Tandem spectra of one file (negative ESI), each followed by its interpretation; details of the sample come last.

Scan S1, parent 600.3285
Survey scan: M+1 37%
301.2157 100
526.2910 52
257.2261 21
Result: Tentatively the lipid LPC 20:5 (C28H48NO7P, [M+CH3COO]-). Observed at 0.9 min. Collision energy 30.
Peak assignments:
  257.2261: C19H29-
  301.2157: C20H29O2-
  526.2910: C27H45NO7P- (C3H6O2 lost)

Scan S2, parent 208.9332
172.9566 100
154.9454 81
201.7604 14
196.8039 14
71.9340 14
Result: C7H4Cl3O-; most likely C7H5Cl3O as [M-H]-. No structure assigned. A better scan would help confirm this. Observed at 0.8 min. Collision energy 30.
Peak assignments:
  172.9566: C7H3Cl2O- (HCl lost)

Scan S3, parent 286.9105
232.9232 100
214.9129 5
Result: Reads as metal adduct ion. Observed at 0.8 min. Collision energy 30.

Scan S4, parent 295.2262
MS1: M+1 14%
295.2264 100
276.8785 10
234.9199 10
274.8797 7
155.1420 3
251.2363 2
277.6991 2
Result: Composition C18H31O3-; not identified further. A better scan would help confirm this. Observed at 0.8 min. Collision energy 30.

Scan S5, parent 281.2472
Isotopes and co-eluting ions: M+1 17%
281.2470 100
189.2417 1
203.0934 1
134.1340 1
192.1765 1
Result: Best ion formula, uncertain: C18H33O2-. A better scan would help confirm this. Observed at 0.8 min. Collision energy 30.

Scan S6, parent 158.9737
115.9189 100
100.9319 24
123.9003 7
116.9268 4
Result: Reads as inorganic or metal-containing ion. Observed at 0.8 min. Collision energy 30.

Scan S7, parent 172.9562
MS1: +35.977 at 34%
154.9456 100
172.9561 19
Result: Best ion formula, uncertain: C7H3Cl2O-. May be an in-source fragment. Observed at 0.9 min. Collision energy 30.

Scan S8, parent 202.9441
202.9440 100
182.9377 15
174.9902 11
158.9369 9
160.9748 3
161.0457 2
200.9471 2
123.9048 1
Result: Reads as inorganic or metal-containing ion. Observed at 0.9 min. Collision energy 30.

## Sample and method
Sample origin: Homo sapiens
Instrument: Thermo Q Exactive Plus Orbitrap
Run details: method: CSH, negative mode; material: jejunum lumen supernatant; time: time point 12; factor: Time point 12
Dataset: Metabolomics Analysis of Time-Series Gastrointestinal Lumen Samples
